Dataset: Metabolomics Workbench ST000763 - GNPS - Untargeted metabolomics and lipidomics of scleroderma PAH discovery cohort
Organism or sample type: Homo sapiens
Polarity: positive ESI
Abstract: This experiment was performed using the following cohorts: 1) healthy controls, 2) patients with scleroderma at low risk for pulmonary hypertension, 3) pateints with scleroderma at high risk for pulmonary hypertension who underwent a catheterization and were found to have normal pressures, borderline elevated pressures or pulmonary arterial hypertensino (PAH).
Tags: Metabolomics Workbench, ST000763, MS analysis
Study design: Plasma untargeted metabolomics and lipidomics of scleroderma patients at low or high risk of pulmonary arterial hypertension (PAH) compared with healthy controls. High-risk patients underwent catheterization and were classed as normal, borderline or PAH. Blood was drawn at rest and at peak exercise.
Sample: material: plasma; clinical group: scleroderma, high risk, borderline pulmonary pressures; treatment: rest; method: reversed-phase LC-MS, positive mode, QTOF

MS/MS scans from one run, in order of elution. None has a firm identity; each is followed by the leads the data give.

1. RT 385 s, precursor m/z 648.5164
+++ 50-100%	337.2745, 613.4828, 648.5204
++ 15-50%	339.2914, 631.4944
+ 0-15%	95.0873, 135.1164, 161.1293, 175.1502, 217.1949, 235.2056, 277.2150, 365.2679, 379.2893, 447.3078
Ion formula probably C39H70NO6+.
Fragment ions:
  337.2745 = C21H37O3+
  339.2914 = C21H39O3+
  613.4828 = C39H65O5+
  631.4944 = C39H67O6+
  648.5204 = precursor

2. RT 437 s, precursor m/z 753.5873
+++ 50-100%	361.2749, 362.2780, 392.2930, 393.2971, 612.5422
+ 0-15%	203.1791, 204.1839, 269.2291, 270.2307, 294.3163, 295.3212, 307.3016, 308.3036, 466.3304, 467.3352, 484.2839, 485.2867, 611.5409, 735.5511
Formula candidates: C41H83N2NaO6P+ (95% of fragment height). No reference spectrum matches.

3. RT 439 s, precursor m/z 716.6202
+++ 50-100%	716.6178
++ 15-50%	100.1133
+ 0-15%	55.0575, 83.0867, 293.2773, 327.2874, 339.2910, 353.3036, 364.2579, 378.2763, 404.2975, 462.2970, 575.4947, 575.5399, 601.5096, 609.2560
Low-mass fragments fit 100.1133 C6H14N+, 83.0867 C6H11+. Formula: undetermined. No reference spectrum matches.

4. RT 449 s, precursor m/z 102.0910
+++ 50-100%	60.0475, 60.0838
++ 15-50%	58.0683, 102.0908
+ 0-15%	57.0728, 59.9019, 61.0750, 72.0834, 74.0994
Ion formula probably C5H12NO+.

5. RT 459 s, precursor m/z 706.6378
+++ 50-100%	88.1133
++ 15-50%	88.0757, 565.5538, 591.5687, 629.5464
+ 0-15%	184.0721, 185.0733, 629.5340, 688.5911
Low-mass fragments fit 88.1133 C5H14N+, 88.0757 C4H10NO+. Formula candidates: C44H84NO5+ (65% of fragment height). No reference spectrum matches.

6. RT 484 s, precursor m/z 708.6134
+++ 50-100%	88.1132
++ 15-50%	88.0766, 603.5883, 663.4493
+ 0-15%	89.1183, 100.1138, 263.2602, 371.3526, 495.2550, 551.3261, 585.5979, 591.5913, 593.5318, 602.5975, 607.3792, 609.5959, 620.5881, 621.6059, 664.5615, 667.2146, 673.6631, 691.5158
Low-mass fragments fit 88.1132 C5H14N+, 88.0766 C4H10NO+. Formula: undetermined. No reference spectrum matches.

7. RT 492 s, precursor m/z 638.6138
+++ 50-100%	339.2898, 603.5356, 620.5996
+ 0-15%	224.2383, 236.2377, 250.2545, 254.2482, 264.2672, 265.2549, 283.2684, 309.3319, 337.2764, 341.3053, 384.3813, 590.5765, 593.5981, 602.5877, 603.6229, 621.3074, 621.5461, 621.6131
Ion formula probably C40H80NO4+. (p = 0.75).
Fragment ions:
  236.2377 = C16H30N+
  339.2898 = C21H39O3+
  341.3053 = C21H41O3+
  602.5877 = C40H76NO2+
  620.5996 = C40H78NO3+

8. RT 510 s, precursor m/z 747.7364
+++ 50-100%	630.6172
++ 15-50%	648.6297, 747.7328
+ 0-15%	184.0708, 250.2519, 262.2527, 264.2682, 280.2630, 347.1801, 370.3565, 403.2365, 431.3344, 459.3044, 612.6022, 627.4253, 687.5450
A weak lead: Cer 48:3;O2, C48H91NO3, [M+NH4]+. (p = 0.63).
Fragment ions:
  262.2527 = C18H32N+
  264.2682 = C18H34N+
  630.6172 = C42H80NO2+
  648.6297 = C42H82NO3+
  747.7328 = precursor

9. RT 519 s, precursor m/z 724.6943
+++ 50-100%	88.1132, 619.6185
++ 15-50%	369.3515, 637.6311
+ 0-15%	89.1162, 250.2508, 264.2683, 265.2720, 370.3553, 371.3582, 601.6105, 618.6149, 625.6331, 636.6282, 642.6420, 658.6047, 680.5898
Ion formula probably C49H90NO2+. (p = 0.68).
Fragment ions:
  264.2683 = C18H34N+
  369.3515 = C27H45+
  618.6149 = C45H78+•
  619.6185 = C45H79+
  625.6331 = C44H81O+
  637.6311 = C45H81O+

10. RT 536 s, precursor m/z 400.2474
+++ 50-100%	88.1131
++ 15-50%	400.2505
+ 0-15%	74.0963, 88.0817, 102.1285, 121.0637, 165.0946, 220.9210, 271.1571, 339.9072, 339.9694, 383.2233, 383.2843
Low-mass fragments fit 88.1131 C5H14N+. Formula candidates: C24H34NO4+ (66% of fragment height). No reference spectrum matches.

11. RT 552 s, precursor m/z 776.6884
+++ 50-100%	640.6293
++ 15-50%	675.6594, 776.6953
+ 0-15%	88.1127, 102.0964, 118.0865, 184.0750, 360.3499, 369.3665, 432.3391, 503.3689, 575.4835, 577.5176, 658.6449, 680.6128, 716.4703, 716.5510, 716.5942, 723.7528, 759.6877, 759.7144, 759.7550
Low-mass fragments fit 118.0865 C5H12NO2+, 88.1127 C5H14N+. Formula: undetermined. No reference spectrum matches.

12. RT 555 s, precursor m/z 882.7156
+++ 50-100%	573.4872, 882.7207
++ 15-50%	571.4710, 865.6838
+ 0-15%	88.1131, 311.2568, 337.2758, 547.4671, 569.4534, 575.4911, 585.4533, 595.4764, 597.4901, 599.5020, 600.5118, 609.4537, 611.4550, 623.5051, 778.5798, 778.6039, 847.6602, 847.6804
Likely formula C55H92O7 ([M+NH4]+, ion C55H96NO7+). Likely class: Glycerolipids. (p = 0.73).
Fragment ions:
  571.4710 = C37H63O4+
  573.4872 = C37H65O4+
  599.5020 = C39H67O4+
  882.7207 = precursor

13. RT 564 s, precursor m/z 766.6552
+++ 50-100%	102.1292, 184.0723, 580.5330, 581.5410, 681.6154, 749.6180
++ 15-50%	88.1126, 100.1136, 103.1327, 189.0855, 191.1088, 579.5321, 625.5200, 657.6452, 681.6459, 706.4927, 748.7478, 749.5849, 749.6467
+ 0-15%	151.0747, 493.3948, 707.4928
Low-mass fragments fit 88.1126 C5H14N+. Formula: undetermined. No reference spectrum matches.

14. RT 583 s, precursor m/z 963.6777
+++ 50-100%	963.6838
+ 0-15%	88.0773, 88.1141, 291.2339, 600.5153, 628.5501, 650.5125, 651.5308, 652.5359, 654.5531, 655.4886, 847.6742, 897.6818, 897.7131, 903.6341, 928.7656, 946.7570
Ion formula probably C61H96KO6+.
Fragment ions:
  291.2339 = C19H31O2+
  652.5359 = C45H73K+•
  654.5531 = C45H75K+•
  655.4886 = C43H68KO2+
  847.6742 = C57H92KO2+
  903.6341 = C58H88KO5+
  963.6838 = precursor

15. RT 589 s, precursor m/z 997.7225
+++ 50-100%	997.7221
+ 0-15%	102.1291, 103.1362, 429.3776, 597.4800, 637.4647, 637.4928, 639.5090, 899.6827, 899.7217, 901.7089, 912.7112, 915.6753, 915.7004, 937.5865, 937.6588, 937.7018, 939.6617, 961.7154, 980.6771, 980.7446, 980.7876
Ion formula probably C65H98NaO6+. This ion alone may not settle the call.
